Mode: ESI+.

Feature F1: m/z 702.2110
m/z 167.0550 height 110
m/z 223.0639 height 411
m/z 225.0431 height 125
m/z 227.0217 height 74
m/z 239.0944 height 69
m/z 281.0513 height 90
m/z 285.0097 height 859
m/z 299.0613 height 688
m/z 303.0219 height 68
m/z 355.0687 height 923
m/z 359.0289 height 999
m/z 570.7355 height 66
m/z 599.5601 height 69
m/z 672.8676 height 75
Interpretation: Reads as siloxane background ion. Confidence 0.95. Retention time: 479 s.

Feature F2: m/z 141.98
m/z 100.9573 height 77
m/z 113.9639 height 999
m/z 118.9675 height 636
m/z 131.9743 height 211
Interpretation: Reads as inorganic or metal-containing ion. Confidence 0.80. Retention time: 479 s.

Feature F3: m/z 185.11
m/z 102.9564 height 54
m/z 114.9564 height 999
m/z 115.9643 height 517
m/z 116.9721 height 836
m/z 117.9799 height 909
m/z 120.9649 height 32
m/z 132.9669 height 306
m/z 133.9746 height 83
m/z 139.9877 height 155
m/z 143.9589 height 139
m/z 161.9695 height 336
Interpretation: Reads as inorganic or metal-containing ion. Confidence 0.80. Retention time: 482 s.

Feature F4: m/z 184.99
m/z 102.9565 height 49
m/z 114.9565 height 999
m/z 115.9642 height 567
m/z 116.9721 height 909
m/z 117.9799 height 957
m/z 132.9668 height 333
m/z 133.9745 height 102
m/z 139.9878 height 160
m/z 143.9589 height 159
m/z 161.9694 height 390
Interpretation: Reads as inorganic or metal-containing ion. Confidence 0.80. Retention time: 482 s.

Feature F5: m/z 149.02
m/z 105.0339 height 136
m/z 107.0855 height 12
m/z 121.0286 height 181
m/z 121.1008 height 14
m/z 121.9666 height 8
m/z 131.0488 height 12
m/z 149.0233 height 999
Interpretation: Unassigned. Retention time: 482 s.

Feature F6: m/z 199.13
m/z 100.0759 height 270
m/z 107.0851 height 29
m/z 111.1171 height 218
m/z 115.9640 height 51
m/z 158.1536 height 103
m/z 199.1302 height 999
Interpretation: Not annotated. Retention time: 483 s.

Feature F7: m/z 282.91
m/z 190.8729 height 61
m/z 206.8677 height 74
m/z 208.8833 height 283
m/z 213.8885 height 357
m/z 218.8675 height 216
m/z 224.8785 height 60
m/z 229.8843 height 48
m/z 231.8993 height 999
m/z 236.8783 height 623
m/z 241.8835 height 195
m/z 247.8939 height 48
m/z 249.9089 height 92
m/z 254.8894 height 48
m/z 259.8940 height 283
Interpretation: Reads as inorganic or metal-containing ion. Confidence 0.80. Retention time: 483 s.

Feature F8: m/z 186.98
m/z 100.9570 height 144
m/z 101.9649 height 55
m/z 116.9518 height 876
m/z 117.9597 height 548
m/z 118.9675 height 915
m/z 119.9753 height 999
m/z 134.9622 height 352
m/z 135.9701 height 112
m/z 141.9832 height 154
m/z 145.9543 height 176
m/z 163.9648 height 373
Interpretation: Reads as inorganic or metal-containing ion. Confidence 0.80. Retention time: 484 s.

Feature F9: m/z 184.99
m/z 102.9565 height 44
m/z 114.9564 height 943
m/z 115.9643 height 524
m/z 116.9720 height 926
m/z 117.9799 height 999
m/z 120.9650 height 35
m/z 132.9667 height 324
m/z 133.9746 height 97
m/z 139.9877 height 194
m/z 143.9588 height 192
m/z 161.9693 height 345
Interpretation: Reads as inorganic or metal-containing ion. Confidence 0.80. Retention time: 488 s.

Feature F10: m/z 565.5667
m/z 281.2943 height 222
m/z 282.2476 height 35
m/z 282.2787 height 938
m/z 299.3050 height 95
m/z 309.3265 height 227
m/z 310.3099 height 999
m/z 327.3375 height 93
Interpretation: Not annotated. Retention time: 489 s.

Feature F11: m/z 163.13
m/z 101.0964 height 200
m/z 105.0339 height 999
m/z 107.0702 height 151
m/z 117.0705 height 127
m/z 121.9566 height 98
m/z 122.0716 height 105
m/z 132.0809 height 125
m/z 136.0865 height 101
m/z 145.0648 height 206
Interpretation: Unknown. Retention time: 489 s.

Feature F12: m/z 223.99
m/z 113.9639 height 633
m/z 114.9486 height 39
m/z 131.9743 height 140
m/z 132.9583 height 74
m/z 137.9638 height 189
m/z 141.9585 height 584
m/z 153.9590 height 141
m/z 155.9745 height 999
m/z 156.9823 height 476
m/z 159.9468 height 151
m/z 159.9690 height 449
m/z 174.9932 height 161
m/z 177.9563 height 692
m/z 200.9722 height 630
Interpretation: Reads as inorganic or metal-containing ion. Confidence 0.80. Retention time: 489 s.

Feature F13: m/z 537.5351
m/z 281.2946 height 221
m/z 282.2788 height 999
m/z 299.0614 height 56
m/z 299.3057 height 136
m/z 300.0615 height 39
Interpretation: No confident match or formula. Retention time: 490 s.

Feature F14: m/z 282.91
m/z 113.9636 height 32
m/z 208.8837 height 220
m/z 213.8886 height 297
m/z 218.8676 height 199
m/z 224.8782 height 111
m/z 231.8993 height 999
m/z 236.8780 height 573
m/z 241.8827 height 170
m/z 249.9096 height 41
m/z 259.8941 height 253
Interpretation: Reads as inorganic or metal-containing ion. Confidence 0.80. Retention time: 490 s.

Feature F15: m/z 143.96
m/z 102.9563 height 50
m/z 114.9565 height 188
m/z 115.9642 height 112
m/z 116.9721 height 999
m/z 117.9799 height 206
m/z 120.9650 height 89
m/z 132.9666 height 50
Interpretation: Reads as inorganic or metal-containing ion. Confidence 0.80. Retention time: 492 s.

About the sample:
MS platform: qExactive
Study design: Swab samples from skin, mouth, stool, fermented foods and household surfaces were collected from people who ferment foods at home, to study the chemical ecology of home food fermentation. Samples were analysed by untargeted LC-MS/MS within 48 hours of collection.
Run details: method: C18 reversed phase, positive mode, QExactive, data-dependent MS/MS; run type: blank
Study: Fermentation Festival Samples GNPS
Keywords: Fermentation
Accession: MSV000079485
